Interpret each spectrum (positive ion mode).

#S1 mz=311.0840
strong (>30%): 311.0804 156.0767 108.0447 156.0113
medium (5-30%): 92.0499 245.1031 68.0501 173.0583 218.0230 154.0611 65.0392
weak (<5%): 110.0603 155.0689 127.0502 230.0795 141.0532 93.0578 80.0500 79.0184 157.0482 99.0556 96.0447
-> Unassigned. Retention 3.9 min.

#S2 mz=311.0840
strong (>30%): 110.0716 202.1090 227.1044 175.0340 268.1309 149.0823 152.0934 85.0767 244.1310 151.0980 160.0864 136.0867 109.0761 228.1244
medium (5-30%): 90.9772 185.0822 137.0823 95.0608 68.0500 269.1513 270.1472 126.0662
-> Not annotated. Retention 12.1 min.

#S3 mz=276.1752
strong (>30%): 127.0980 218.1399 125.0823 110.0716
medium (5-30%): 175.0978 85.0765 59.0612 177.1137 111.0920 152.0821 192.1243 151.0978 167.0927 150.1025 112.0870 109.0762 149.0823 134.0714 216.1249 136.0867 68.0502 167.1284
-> Reads as inorganic or metal-containing ion. This scan alone may not settle the call. Retention 12.1 min.

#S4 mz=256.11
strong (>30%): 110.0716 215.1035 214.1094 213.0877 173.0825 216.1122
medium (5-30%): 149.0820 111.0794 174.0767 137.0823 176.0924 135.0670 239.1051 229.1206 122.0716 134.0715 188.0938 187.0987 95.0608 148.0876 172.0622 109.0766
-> Likely magnesium adduct ion: MgC18H16+. Retention 12.1 min.

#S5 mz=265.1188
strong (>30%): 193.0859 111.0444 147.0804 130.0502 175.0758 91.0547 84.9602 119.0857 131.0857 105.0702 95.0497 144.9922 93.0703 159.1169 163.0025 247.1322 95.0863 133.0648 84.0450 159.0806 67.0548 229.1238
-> No confident match or formula. Retention 2.8 min.

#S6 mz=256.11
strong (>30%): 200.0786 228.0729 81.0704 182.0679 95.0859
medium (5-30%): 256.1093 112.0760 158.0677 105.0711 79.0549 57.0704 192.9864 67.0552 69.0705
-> No confident match or formula. Retention 9.0 min.

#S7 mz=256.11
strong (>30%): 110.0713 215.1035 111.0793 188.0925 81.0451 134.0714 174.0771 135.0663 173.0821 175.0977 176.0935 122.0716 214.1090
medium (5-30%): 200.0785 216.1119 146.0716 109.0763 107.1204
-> No confident match or formula. Retention 11.0 min.

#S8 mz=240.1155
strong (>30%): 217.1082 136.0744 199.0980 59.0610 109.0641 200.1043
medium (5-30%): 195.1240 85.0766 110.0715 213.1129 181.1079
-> Not annotated. Retention 12.1 min.

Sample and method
Mass spectrometer: Q Exactive Plus
This injection: run type: pooled QC; method: positive mode, Q Exactive Plus
Project: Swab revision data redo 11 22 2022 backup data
